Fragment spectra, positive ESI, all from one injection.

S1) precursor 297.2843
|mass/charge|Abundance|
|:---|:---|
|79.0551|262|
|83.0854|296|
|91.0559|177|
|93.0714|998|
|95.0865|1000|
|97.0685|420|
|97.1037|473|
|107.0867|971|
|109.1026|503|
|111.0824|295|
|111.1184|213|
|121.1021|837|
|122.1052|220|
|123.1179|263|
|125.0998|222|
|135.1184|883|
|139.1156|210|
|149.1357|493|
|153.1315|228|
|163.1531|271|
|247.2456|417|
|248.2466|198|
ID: Fragments with one fitting formula: 95.0865 C7H11+, 93.0714 C7H9+, 83.0854 C6H11+, 79.0551 C6H7+. No formula scored well. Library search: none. Retention 565 s.

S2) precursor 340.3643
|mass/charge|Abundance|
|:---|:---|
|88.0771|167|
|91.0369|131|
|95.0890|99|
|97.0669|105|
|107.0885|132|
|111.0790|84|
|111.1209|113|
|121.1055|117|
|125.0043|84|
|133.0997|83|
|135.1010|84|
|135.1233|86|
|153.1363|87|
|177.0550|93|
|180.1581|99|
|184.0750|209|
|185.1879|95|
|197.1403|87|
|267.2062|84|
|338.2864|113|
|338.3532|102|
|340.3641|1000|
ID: Fragments with one fitting formula: 135.1010 C6H15O3+, 88.0771 C4H10NO+. No formula scored well. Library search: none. Retention 568 s.

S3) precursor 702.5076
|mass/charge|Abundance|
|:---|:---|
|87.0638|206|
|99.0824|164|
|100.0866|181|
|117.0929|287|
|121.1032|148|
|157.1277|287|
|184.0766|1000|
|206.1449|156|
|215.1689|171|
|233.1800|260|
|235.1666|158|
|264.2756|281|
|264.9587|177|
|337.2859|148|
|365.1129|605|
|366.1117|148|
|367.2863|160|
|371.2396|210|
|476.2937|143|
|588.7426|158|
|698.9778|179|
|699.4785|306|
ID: C38H73NO8P+; most likely C38H72NO8P as [M+H]+. No structure assigned. Retention 593 s.

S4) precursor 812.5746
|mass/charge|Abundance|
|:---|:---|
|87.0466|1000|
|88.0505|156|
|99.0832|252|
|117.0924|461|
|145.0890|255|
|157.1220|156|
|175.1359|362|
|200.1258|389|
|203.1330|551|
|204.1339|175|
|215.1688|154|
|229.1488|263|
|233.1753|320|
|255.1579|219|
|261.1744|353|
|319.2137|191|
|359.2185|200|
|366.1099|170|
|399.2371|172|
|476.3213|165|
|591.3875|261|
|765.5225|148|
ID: Fragments with one fitting formula: 117.0924 C6H13O2+. No formula scored well. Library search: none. Retention 597 s.

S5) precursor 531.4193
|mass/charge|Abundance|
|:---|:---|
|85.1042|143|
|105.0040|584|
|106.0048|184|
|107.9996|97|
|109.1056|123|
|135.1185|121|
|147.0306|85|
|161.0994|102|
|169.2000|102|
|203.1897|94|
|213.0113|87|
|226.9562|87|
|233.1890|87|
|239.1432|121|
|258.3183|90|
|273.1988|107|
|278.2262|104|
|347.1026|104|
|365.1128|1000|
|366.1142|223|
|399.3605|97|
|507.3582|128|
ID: Fragments with one fitting formula: 135.1185 C10H15+. No formula scored well. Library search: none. Retention 598 s.

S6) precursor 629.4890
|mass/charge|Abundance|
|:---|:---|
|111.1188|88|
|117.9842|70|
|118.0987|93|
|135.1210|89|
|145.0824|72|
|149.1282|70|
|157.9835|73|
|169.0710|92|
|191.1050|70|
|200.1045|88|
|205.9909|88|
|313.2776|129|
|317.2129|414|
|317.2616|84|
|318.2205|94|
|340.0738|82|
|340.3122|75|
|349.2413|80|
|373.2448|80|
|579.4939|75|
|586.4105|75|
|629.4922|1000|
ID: Fragments with one fitting formula: 118.0987 C4H12N3O+. No formula scored well. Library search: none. Retention 612 s.

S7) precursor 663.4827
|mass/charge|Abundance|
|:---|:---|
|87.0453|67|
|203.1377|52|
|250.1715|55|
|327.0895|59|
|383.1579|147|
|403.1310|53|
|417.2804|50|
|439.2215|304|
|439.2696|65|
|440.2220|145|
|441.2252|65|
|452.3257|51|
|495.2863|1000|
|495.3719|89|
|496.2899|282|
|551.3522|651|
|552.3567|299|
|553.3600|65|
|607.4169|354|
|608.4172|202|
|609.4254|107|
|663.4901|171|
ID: Precursor loses C4H8 to 607.4169. Fragments with one fitting formula: 87.0453 C4H7O2+. No formula scored well. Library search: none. Retention 660 s.

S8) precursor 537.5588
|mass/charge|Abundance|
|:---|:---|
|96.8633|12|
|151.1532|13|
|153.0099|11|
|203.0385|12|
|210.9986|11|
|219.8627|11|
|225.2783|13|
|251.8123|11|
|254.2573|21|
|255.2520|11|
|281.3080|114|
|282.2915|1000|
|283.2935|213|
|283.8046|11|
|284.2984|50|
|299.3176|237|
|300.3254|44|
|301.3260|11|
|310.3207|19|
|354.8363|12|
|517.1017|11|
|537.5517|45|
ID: Formula candidates: C36H73O2+ 0.10. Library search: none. Retention 669 s.

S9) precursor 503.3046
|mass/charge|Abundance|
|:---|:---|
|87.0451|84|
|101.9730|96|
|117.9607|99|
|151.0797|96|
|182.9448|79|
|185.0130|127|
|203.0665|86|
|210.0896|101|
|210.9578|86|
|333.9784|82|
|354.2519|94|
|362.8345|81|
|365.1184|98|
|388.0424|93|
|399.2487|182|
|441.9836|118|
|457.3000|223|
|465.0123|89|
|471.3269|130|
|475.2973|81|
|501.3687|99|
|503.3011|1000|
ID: Precursor loses CH2O2 to 457.3000. Fragments with one fitting formula: 87.0451 C4H7O2+. No formula scored well. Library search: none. Retention 700 s.

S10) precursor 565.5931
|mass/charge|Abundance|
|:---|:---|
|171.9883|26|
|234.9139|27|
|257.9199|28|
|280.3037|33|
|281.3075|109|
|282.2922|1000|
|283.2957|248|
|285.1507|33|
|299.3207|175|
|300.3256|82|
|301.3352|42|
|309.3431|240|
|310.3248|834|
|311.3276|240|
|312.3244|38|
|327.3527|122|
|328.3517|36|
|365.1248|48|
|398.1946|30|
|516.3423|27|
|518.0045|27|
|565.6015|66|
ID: Formula candidates: C38H77O2+ 0.23. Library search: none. Retention 727 s.

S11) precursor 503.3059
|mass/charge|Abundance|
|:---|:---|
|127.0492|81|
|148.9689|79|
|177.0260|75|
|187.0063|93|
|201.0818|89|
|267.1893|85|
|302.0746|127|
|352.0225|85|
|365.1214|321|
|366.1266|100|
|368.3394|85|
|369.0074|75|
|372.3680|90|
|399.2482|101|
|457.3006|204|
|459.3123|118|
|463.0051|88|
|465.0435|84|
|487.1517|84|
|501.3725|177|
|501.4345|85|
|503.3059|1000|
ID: Precursor loses CO2 to 459.3123, CH2O2 to 457.3006. No formula scored well. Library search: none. Retention 748 s.

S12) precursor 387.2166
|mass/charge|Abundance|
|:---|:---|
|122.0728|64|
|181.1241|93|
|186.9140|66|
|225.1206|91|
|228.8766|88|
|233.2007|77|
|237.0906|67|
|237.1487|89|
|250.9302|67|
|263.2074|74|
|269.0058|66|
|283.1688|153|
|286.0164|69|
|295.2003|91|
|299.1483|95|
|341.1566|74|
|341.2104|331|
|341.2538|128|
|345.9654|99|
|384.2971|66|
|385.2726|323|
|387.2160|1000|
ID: Best ion formula, uncertain: C23H31O5+. Retention 773 s.

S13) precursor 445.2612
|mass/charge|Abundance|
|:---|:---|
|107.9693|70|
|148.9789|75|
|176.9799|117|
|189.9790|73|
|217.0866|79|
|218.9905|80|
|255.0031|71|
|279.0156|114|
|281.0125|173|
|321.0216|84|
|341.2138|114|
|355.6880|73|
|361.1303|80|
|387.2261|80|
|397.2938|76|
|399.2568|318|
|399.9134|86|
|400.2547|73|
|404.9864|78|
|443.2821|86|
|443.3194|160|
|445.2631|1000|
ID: Precursor loses CH2O2 to 399.2568. No formula scored well. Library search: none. Retention 782 s.

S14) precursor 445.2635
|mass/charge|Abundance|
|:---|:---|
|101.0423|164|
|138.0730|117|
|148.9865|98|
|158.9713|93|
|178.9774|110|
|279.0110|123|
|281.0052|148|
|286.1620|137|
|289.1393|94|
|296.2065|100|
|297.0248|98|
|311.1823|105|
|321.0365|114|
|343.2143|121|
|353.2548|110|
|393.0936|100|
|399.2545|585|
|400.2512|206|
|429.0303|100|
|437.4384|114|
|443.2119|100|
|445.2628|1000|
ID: Precursor loses CH2O2 to 399.2545. Formula candidates: C24H37N4O2S+ 0.09. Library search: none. Retention 791 s.

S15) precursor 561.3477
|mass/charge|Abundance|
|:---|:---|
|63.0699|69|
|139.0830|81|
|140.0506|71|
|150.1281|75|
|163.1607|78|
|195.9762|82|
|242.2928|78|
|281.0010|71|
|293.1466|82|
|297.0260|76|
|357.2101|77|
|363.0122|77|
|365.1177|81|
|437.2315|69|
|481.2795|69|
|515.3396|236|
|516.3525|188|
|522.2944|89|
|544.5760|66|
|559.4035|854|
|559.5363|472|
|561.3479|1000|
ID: Precursor loses CH2O2 to 515.3396. Fragments with one fitting formula: 150.1281 C10H16N+. No formula scored well. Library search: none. Retention 811 s.

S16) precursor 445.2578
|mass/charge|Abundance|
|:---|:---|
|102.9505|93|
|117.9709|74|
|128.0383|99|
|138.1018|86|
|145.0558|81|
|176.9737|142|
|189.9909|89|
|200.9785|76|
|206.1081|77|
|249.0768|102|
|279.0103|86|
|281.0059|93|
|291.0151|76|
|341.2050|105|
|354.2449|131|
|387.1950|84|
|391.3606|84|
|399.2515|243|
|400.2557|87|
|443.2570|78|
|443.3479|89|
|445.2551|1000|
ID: Precursor loses CH2O2 to 399.2515. No formula scored well. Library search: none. Retention 814 s.

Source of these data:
Source: Homo sapiens
MS platform: maXis
Study design: Human breast milk was extracted with different solvents (methanol and ethanol at 50% and 80%) to compare extraction efficiency. Samples were analysed by C18 reversed-phase UHPLC-MS/MS in positive mode.
Sample metadata: method: C18 RP-UHPLC, positive mode, maXis Impact; extract: 50% methanol; material: breast milk
Dataset: Breast Milk metabolomics - Solvent Screen - take 2
